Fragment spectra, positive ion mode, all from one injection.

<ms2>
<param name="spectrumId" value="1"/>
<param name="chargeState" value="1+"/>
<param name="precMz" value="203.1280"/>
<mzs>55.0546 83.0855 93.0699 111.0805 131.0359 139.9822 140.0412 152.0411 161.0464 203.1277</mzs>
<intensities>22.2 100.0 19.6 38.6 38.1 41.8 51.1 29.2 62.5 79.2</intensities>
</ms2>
Best ion formula, uncertain: C10H19O4+. RT = 164 s

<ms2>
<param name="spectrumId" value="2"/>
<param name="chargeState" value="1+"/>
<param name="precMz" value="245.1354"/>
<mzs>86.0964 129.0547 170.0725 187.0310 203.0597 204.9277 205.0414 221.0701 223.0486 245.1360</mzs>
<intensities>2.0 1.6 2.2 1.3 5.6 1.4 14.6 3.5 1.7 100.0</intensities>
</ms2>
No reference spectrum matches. Formula: undetermined. Small ions: 86.0964 C5H12N+. RT = 156 s

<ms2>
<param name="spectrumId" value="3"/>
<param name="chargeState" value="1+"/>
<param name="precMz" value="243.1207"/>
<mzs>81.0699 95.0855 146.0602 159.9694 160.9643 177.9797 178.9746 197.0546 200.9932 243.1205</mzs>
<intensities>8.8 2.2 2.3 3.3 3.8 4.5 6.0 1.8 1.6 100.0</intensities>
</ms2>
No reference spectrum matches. Formula: undetermined. Small ions: 81.0699 C6H9+. RT = 164 s

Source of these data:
Organism or sample type: Baboon
MS platform: Q Exactive
Preparation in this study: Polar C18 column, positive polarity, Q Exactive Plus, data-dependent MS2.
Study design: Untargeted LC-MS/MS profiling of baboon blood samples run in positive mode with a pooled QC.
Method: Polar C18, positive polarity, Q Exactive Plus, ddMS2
Material: blood
Dataset: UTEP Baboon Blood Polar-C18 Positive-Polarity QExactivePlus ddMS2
